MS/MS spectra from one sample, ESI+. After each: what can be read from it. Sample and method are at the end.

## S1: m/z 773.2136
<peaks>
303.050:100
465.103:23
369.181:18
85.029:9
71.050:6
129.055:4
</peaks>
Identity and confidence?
Likely formula C33H40O21 ([M+H]+, ion C33H41O21+). Class: Flavonoids. It comes off at 3.4 min.
Structure candidates for C33H40O21 [M+H]+, most likely first: CC1OC(OC2C(Oc3c(-c4ccc(O)c(O)c4)oc4cc(OC5OC(CO)C(O)C(O)C5O)cc(O)c4c3=O)OC(CO)C(O)C2O)C(O)C(O)C1O (8%); CC1OC(OCC2OC(Oc3c(-c4ccc(O)cc4)oc4cc(O)c(OC5OC(CO)C(O)C(O)C5O)c(O)c4c3=O)C(O)C(O)C2O)C(O)C(O)C1O (4%); CC1OC(OCC2OC(Oc3cc(O)c4c(=O)c(OC5OC(CO)C(O)C(O)C5O)c(-c5ccc(O)c(O)c5)oc4c3)C(O)C(O)C2O)C(O)C(O)C1O (3%); none of these (85%)

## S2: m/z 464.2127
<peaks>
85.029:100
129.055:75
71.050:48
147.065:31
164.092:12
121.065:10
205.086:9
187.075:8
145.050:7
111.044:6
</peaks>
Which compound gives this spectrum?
[M+NH4]+ of C20H30O11; a weak lead is CC1OC(OCC2OC(OCCc3ccc(O)cc3)C(O)C(O)C2O)C(O)C(O)C1O or something close to it. Class: Organooxygen compounds. It comes off at 3.5 min.
Structure candidates for C20H30O11 [M+NH4]+, most likely first: crosatoside B, CC1OC(OC2C(OCCc3ccc(O)cc3)OC(CO)C(O)C2O)C(O)C(O)C1O (8%); CC1OC(OCC2OC(Oc3ccc(CCO)cc3)C(O)C(O)C2O)C(O)C(O)C1O (7%); CC1OC(OCC2OC(OCCc3ccc(O)cc3)C(O)C(O)C2O)C(O)C(O)C1O (5%); none of these (80%)

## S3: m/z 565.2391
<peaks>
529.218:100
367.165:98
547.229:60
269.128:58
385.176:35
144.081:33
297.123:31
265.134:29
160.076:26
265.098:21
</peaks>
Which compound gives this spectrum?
Neutral losses: H2O to 547.229, 2 H2O to 529.218, C6H12O6 to 385.176. Ion formula probably C27H37N2O11+. It comes off at 3.5 min.

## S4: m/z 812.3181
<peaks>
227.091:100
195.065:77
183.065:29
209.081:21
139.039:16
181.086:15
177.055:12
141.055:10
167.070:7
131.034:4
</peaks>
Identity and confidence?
[M+NH4]+ of C34H50O21; a weak lead is COC(=O)C1=COC(OC2OC(COC3CC4C(C(=O)OC)=COC(OC5OC(CO)C(O)C(O)C5O)C4C(C)O3)C(O)C(O)C2O)C2C(C)OC(O)CC12 or something close to it. Class: Organooxygen compounds. It comes off at 3.5 min.
Structure candidates for C34H50O21 [M+NH4]+, most likely first: COC(=O)C1=COC(OC2OC(COC3CC4C(C(=O)OC)=COC(OC5OC(CO)C(O)C(O)C5O)C4C(C)O3)C(O)C(O)C2O)C2C(C)OC(O)CC12 (21%); COC(=O)C1=COC(OC2OC(CO)C(O)C(O)C2O)C2C(C)OC(OC3C(OC4OC=C(C(=O)OC)C5CC(O)OC(C)C45)OC(CO)C(O)C3O)CC12 (in silico) (3%); none of these (76%)

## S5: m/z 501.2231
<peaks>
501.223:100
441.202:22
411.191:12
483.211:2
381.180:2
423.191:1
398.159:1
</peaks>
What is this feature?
Neutral losses: C2H4O2 to 441.202. Likely formula C26H32N2O8 ([M+H]+, ion C26H33N2O8+). It comes off at 3.6 min.

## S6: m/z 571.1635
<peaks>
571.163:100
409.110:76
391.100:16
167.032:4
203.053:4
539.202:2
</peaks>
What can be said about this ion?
Neutral losses: C6H10O5 to 409.110, C6H12O6 to 391.100. Likely Sibiricose A1, COc1cc(C=CC(=O)OCC2OC(OC3(CO)OC(CO)C(O)C3O)C(O)C(O)C2O)cc(OC)c1O or a close isomer (C23H32O15, [M+Na]+). It comes off at 3.6 min.
Structure candidates for C23H32O15 [M+Na]+, most likely first: Sibiricose A6, COc1cc(C=CC(=O)OC2C(O)C(CO)OC2(CO)OC2OC(CO)C(O)C(O)C2O)cc(OC)c1O (13%); Sibiricose A1, COc1cc(C=CC(=O)OCC2OC(OC3(CO)OC(CO)C(O)C3O)C(O)C(O)C2O)cc(OC)c1O (4%); none of these (83%)

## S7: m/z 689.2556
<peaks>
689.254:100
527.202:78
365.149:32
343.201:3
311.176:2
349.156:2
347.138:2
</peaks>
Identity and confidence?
Neutral losses: C6H10O5 to 527.202, C12H20O10 to 365.149. Formula: undetermined. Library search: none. It comes off at 3.7 min.

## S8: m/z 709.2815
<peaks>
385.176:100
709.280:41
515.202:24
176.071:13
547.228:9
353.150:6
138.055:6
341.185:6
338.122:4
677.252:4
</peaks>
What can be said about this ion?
Neutral losses: C12H20O10 to 385.176. Ion formula probably C33H45N2O15+. It comes off at 3.8 min.

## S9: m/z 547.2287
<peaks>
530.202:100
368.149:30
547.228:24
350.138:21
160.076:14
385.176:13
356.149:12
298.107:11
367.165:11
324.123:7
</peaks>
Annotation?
Neutral losses: NH3 to 530.202, C6H10O5 to 385.176, C6H12O6 to 367.165. [M+H]+ of C27H34N2O10; a weak lead is C=CC1C(OC2OC(CO)C(O)C(O)C2O)OC=C(C(=O)OC)C1CC1NCCc2c1[nH]c1ccc(O)cc21 or something close to it. It comes off at 3.8 min.
Structure candidates for C27H34N2O10 [M+H]+, most likely first: C=CC1C(OC2OC(CO)C(O)C(O)C2O)OC=C(C(=O)OC)C1CC1NCCc2c1[nH]c1ccc(O)cc21 (27%); C=CC1C(OC2OC(CO)C(O)C(O)C2O)OC=C(C(=O)OC)C1CC1NCCc2c1[nH]c1c(O)cccc21 (in silico) (3%); none of these (70%)

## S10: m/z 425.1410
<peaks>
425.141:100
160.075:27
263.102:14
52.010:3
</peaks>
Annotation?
Ion formula probably C18H26NaO10+. A better scan would help confirm this. It comes off at 3.8 min.

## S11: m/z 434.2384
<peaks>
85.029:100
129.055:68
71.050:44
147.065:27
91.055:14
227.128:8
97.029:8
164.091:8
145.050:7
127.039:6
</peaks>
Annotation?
Ion formula probably C20H36NO9+. Another ion of the same compound would help confirm this. It comes off at 3.9 min.

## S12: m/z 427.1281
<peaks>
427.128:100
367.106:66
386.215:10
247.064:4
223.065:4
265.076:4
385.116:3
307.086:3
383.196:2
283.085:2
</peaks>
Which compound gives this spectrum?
Reads as metal adduct ion. It comes off at 3.9 min.

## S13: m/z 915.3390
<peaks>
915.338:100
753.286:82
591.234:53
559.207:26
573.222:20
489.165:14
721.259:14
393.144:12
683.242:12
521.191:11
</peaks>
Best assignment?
Neutral losses: C6H10O5 to 753.286, C12H20O10 to 591.234. Formula: undetermined. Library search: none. It comes off at 3.9 min.

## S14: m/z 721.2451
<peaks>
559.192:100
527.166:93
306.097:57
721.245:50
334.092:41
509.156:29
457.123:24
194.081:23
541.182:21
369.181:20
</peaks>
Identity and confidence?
Neutral losses: C6H10O5 to 559.192, C6H12O6 to 541.182. Ion formula probably C33H41N2O16+. Another ion of the same compound would help confirm this. It comes off at 4.0 min.

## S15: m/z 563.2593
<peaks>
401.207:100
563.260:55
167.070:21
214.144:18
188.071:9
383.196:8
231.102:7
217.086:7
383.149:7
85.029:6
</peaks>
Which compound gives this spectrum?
Neutral losses: C6H10O5 to 401.207. Likely formula C28H38N2O10 ([M+H]+, ion C28H39N2O10+). Class: Corynanthean-type alkaloids. It comes off at 4.0 min.

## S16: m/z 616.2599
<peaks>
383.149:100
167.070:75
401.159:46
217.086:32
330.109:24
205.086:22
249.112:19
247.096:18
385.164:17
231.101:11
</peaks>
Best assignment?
Likely formula C28H38O14 ([M+NH4]+, ion C28H42NO14+). It comes off at 4.0 min.

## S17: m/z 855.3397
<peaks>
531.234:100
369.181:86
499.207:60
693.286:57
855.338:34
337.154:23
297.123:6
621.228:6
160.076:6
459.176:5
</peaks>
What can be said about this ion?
Neutral losses: C6H10O5 to 693.286, C12H20O10 to 531.234. Formula: undetermined. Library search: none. It comes off at 4.0 min.

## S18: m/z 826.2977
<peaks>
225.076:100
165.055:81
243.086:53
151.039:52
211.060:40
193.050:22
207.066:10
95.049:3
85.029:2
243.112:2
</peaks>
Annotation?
Ion formula probably C34H52NO22+. It comes off at 4.1 min.

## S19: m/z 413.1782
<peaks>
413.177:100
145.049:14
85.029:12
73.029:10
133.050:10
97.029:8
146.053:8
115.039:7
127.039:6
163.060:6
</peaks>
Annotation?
Likely formula C18H30O9 ([M+Na]+, ion C18H30NaO9+). A better scan would help confirm this. It comes off at 4.1 min.

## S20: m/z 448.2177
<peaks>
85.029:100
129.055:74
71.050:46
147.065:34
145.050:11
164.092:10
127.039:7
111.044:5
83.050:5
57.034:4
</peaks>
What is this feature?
[M+NH4]+ of C20H30O10; a weak lead is CC1OC(OC2C(O)C(CO)OC(OCCc3ccccc3)C2O)C(O)C(O)C1O or something close to it. Class: Organooxygen compounds. It comes off at 4.3 min.
Structure candidates for C20H30O10 [M+NH4]+, most likely first: 2-Phenylethyl D-rutinoside, CC1OC(OCC2OC(OCCc3ccccc3)C(O)C(O)C2O)C(O)C(O)C1O (30%); CC1OC(OC2C(O)C(CO)OC(OCCc3ccccc3)C2O)C(O)C(O)C1O (5%); CC1OC(OC2C(OCCc3ccccc3)OC(CO)C(O)C2O)C(O)C(O)C1O (4%); none of these (61%)

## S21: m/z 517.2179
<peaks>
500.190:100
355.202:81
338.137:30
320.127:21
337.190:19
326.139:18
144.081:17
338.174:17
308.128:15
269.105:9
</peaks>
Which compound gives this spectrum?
The ion is C26H33N2O9+. It comes off at 4.3 min.

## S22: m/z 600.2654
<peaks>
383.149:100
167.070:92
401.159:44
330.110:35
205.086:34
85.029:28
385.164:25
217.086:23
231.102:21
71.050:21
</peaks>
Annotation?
Likely formula C28H38O13 ([M+NH4]+, ion C28H42NO13+). It comes off at 4.3 min.

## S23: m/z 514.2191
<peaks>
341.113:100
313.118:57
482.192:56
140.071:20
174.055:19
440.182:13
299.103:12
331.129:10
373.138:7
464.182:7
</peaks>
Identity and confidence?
Neutral losses: CH4O to 482.192. Low-mass fragments fit 140.071 C7H10NO2+. Tentative formulas, best first: C26H32N3O8+, score 0.41. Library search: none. It comes off at 4.3 min.

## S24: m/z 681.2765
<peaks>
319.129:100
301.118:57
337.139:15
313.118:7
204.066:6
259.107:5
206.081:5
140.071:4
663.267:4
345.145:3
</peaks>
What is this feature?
Tentative formulas, best first: C34H41N4O11+, score 0.39. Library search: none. It comes off at 4.3 min.

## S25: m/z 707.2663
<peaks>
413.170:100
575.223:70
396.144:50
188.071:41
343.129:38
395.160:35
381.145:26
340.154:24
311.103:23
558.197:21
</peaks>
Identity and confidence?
Neutral losses: C5H8O4 to 575.223. Ion formula probably C33H43N2O15+. Another ion of the same compound would help confirm this. It comes off at 4.3 min.

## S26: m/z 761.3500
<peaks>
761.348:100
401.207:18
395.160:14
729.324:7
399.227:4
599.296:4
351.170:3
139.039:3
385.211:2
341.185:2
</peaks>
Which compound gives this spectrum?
Neutral losses: CH4O to 729.324. Ion formula probably C42H50N4NaO8+. Another ion of the same compound would help confirm this. It comes off at 4.4 min.

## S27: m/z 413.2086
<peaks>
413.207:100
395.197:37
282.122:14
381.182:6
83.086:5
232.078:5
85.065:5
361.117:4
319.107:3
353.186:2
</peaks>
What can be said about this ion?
Neutral losses: CH4O to 381.182. Likely formula C23H28N2O5 ([M+H]+, ion C23H29N2O5+). It comes off at 4.4 min.

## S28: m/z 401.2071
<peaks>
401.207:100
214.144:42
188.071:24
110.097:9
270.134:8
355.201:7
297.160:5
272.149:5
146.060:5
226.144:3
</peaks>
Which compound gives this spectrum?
Neutral losses: CH2O2 to 355.201. [M+H]+ of C22H28N2O5; best candidate, uncertain: CCC1CN2C(C(=O)O)Cc3c([nH]c4ccccc34)C2CC1C(CO)C(=O)OC. It comes off at 4.4 min.
Structure candidates for C22H28N2O5 [M+H]+, most likely first: CCC1CN2C(C(=O)O)Cc3c([nH]c4ccccc34)C2CC1C(CO)C(=O)OC (54%); none of these (46%)

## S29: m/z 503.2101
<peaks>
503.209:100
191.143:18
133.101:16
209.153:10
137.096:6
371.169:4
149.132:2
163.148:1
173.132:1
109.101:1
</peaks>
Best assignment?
Neutral losses: C5H8O4 to 371.169. Likely formula C21H36O12 ([M+Na]+, ion C21H36NaO12+). Class: Fatty Acyls. A better scan would help confirm this. It comes off at 4.5 min.

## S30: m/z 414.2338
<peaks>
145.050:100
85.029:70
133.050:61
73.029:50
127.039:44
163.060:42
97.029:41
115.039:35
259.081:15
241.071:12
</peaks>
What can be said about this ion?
[M+NH4]+ of C17H32O10; a weak lead is hexyl 6-O-pentopyranosylhexopyranoside, CCCCCCOC1OC(COC2OCC(O)C(O)C2O)C(O)C(O)C1O or something close to it. Class: Fatty Acyls. It comes off at 4.5 min.
Structure candidates for C17H32O10 [M+NH4]+, most likely first: hexyl 6-O-pentopyranosylhexopyranoside, CCCCCCOC1OC(COC2OCC(O)C(O)C2O)C(O)C(O)C1O (42%); 1-Hexanol arabinosylglucoside, CCCCCCOC1OC(COC2OC(CO)C(O)C2O)C(O)C(O)C1O (9%); none of these (49%)

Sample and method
Organism: Phyla scaberrima
Acquired on: Orbitrap Fusion
This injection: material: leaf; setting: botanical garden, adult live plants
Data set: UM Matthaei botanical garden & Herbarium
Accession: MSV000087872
